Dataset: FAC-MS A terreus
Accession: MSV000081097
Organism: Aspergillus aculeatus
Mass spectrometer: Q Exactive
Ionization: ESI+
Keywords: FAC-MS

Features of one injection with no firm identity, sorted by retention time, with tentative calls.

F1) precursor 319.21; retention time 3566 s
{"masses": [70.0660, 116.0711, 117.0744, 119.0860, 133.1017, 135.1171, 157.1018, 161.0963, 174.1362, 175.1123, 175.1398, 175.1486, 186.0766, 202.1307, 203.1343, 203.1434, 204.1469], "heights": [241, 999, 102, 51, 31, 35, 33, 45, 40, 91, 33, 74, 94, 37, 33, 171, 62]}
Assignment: Small ions: 119.0860 C9H11+, 116.0711 C5H10NO2+, 70.0660 C4H8N+. Often a marker: 70.0660 (proline immonium); isomers are possible.

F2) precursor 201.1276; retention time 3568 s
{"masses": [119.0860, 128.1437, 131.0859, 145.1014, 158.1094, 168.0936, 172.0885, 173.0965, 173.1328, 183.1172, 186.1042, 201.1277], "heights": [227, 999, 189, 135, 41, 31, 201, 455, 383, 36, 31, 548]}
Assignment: Small ions: 145.1014 C11H13+, 131.0859 C10H11+, 128.1437 C8H18N+, 119.0860 C9H11+.

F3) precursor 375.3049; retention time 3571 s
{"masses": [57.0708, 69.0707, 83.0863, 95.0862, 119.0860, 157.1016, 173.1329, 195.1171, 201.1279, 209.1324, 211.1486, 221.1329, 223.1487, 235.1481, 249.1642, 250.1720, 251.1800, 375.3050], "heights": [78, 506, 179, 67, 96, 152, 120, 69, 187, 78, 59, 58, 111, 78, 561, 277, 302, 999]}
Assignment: Small ions: 157.1016 C12H13+, 119.0860 C9H11+, 95.0862 C7H11+, 83.0863 C6H11+, 69.0707 C5H9+, 57.0708 C4H9+.

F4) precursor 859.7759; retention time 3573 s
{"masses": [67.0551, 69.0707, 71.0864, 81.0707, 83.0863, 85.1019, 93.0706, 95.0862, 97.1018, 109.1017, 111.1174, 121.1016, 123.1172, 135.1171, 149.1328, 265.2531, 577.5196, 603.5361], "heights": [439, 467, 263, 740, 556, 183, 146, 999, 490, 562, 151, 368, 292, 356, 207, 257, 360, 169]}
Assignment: Small ions: 149.1328 C11H17+, 123.1172 C9H15+, 121.1016 C9H13+, 111.1174 C8H15+, 109.1017 C8H13+, 97.1018 C7H13+, 95.0862 C7H11+, 93.0706 C7H9+, 85.1019 C6H13+, 83.0863 C6H11+, 81.0707 C6H9+, 71.0864 C5H11+, 69.0707 C5H9+, 67.0551 C5H7+.

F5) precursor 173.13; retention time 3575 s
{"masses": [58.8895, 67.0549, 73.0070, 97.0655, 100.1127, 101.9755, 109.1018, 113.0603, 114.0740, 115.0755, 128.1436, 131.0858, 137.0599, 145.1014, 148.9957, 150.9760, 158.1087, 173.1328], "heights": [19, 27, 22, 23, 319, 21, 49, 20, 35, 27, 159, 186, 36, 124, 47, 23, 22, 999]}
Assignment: Small ions: 113.0603 C6H9O2+, 109.1018 C8H13+, 100.1127 C6H14N+, 97.0655 C6H9O+, 67.0549 C5H7+.

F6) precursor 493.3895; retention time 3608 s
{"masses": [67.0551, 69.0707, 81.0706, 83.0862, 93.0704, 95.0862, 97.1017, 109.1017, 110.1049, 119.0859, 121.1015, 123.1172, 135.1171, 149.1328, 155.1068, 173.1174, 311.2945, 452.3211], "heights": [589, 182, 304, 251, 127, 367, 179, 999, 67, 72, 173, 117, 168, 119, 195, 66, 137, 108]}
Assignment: Small ions: 149.1328 C11H17+, 123.1172 C9H15+, 121.1015 C9H13+, 119.0859 C9H11+, 109.1017 C8H13+, 97.1017 C7H13+, 95.0862 C7H11+, 93.0704 C7H9+, 83.0862 C6H11+, 81.0706 C6H9+, 69.0707 C5H9+, 67.0551 C5H7+.

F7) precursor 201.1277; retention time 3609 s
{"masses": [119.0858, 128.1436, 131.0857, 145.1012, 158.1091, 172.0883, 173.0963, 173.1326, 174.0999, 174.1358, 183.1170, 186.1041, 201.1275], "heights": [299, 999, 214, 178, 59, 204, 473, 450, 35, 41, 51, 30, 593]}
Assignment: Small ions: 145.1012 C11H13+, 131.0857 C10H11+, 128.1436 C8H18N+, 119.0858 C9H11+.

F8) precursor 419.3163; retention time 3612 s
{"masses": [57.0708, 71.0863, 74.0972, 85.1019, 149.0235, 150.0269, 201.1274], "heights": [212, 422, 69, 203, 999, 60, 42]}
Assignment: Small ions: 85.1019 C6H13+, 74.0972 C4H12N+, 71.0863 C5H11+, 57.0708 C4H9+.

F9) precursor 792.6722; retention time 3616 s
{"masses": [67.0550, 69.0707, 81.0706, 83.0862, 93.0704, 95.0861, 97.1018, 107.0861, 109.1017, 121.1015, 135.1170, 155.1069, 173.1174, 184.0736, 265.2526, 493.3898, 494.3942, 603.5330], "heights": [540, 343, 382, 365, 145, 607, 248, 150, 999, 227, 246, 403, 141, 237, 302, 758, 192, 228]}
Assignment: Small ions: 121.1015 C9H13+, 109.1017 C8H13+, 107.0861 C8H11+, 97.1018 C7H13+, 95.0861 C7H11+, 93.0704 C7H9+, 83.0862 C6H11+, 81.0706 C6H9+, 69.0707 C5H9+, 67.0550 C5H7+.

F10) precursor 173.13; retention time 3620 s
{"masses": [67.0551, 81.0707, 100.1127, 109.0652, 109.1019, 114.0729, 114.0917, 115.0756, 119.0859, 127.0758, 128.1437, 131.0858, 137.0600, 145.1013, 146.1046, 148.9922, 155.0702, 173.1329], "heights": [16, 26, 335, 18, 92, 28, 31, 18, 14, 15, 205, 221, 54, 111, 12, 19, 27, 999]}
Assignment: Small ions: 114.0917 C6H12NO+, 109.1019 C8H13+, 100.1127 C6H14N+, 81.0707 C6H9+.

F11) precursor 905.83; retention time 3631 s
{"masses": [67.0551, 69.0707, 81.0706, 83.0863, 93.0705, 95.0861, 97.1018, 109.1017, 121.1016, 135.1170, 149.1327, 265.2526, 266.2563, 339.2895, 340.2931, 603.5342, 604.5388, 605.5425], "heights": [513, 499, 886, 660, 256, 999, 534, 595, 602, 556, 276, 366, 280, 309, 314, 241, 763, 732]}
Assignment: Small ions: 149.1327 C11H17+, 121.1016 C9H13+, 109.1017 C8H13+, 97.1018 C7H13+, 95.0861 C7H11+, 93.0705 C7H9+, 83.0863 C6H11+, 81.0706 C6H9+, 69.0707 C5H9+, 67.0551 C5H7+.

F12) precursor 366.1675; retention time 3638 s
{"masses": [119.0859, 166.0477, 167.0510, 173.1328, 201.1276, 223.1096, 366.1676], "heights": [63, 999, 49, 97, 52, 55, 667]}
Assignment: Small ions: 119.0859 C9H11+.

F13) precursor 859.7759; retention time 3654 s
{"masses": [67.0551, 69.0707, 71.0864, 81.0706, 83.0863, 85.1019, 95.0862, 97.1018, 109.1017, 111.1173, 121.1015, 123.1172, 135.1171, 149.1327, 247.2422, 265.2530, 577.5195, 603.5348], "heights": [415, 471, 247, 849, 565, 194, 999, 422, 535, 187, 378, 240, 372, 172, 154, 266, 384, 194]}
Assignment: Small ions: 149.1327 C11H17+, 123.1172 C9H15+, 121.1015 C9H13+, 111.1173 C8H15+, 109.1017 C8H13+, 97.1018 C7H13+, 95.0862 C7H11+, 85.1019 C6H13+, 83.0863 C6H11+, 81.0706 C6H9+, 71.0864 C5H11+, 69.0707 C5H9+, 67.0551 C5H7+.

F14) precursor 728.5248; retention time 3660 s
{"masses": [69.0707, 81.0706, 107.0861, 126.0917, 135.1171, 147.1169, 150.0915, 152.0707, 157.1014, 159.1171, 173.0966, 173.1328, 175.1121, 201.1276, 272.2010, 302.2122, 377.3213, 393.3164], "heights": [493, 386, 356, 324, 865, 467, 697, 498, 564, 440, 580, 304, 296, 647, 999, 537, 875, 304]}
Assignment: Small ions: 159.1171 C12H15+, 157.1014 C12H13+, 147.1169 C11H15+, 126.0917 C7H12NO+, 107.0861 C8H11+, 81.0706 C6H9+, 69.0707 C5H9+.

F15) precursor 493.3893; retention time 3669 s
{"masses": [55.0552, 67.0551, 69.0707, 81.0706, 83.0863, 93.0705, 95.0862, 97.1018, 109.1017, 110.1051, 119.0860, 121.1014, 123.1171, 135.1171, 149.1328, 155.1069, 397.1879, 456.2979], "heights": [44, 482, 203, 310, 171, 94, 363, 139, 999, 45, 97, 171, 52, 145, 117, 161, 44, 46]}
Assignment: Small ions: 149.1328 C11H17+, 123.1171 C9H15+, 121.1014 C9H13+, 119.0860 C9H11+, 109.1017 C8H13+, 97.1018 C7H13+, 95.0862 C7H11+, 93.0705 C7H9+, 83.0863 C6H11+, 81.0706 C6H9+, 69.0707 C5H9+, 67.0551 C5H7+.

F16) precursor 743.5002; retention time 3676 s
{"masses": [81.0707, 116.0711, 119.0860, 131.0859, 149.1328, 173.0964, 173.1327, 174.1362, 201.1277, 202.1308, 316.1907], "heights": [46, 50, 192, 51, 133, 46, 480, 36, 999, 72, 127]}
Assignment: Small ions: 149.1328 C11H17+, 131.0859 C10H11+, 119.0860 C9H11+, 116.0711 C5H10NO2+.

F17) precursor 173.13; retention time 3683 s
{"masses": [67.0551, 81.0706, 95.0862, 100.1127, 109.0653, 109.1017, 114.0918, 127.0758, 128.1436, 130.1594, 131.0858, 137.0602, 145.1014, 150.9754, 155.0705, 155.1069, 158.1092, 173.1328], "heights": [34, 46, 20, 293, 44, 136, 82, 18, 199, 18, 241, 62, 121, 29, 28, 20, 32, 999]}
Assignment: Small ions: 127.0758 C7H11O2+, 114.0918 C6H12NO+, 109.1017 C8H13+, 100.1127 C6H14N+, 95.0862 C7H11+, 81.0706 C6H9+, 67.0551 C5H7+.

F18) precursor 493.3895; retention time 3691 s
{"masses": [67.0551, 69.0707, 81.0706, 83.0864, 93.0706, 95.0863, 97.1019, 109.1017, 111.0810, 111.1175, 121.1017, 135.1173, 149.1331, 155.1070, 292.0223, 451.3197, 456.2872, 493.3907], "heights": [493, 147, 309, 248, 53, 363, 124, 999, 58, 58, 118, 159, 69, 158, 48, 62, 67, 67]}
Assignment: Small ions: 149.1331 C11H17+, 121.1017 C9H13+, 111.1175 C8H15+, 111.0810 C7H11O+, 109.1017 C8H13+, 97.1019 C7H13+, 95.0863 C7H11+, 93.0706 C7H9+, 83.0864 C6H11+, 81.0706 C6H9+, 69.0707 C5H9+, 67.0551 C5H7+.

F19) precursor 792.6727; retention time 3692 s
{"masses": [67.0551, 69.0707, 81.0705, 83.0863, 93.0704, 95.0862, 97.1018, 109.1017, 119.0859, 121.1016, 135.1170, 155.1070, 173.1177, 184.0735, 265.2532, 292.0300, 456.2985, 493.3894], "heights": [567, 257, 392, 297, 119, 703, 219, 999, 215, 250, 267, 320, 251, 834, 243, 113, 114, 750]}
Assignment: Small ions: 121.1016 C9H13+, 119.0859 C9H11+, 109.1017 C8H13+, 97.1018 C7H13+, 95.0862 C7H11+, 93.0704 C7H9+, 83.0863 C6H11+, 81.0705 C6H9+, 69.0707 C5H9+, 67.0551 C5H7+.

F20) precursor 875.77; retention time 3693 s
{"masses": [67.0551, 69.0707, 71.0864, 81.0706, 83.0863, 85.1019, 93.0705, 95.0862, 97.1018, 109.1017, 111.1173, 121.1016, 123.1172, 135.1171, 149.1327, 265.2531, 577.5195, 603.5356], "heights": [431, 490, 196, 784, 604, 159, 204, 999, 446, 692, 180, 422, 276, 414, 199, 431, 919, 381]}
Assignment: Small ions: 149.1327 C11H17+, 123.1172 C9H15+, 121.1016 C9H13+, 111.1173 C8H15+, 109.1017 C8H13+, 97.1018 C7H13+, 95.0862 C7H11+, 93.0705 C7H9+, 85.1019 C6H13+, 83.0863 C6H11+, 81.0706 C6H9+, 71.0864 C5H11+, 69.0707 C5H9+, 67.0551 C5H7+.

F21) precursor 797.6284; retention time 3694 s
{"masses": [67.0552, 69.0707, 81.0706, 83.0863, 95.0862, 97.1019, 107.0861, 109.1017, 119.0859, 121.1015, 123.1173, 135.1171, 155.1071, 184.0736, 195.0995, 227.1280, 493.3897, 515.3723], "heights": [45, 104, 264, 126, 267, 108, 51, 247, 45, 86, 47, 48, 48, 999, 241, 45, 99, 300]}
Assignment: Small ions: 121.1015 C9H13+, 109.1017 C8H13+, 107.0861 C8H11+, 97.1019 C7H13+, 95.0862 C7H11+, 83.0863 C6H11+, 81.0706 C6H9+, 69.0707 C5H9+.

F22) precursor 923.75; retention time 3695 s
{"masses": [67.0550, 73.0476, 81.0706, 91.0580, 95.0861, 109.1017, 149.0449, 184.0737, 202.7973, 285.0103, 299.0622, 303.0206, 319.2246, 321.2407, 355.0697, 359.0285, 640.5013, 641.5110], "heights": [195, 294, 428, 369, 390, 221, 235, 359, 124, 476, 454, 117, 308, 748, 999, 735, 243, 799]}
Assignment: Small ions: 109.1017 C8H13+, 95.0861 C7H11+, 81.0706 C6H9+, 67.0550 C5H7+.

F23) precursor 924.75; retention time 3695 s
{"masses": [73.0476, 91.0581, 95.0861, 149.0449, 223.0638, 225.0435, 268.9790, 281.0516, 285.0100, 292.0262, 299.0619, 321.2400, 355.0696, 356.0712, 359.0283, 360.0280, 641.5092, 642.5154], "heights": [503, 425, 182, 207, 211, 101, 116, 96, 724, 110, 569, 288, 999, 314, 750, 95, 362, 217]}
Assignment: Likely siloxane background ion.

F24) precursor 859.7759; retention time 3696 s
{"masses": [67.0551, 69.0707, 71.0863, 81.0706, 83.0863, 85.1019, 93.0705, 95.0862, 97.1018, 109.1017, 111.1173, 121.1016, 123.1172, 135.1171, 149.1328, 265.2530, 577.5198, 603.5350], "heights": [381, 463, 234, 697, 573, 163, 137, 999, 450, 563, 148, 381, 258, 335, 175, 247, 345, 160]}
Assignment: Small ions: 149.1328 C11H17+, 123.1172 C9H15+, 121.1016 C9H13+, 111.1173 C8H15+, 109.1017 C8H13+, 97.1018 C7H13+, 95.0862 C7H11+, 93.0705 C7H9+, 85.1019 C6H13+, 83.0863 C6H11+, 81.0706 C6H9+, 71.0863 C5H11+, 69.0707 C5H9+, 67.0551 C5H7+.

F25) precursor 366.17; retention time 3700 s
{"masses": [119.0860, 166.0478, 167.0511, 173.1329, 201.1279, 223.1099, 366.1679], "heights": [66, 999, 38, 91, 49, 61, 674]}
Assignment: Small ions: 119.0860 C9H11+.
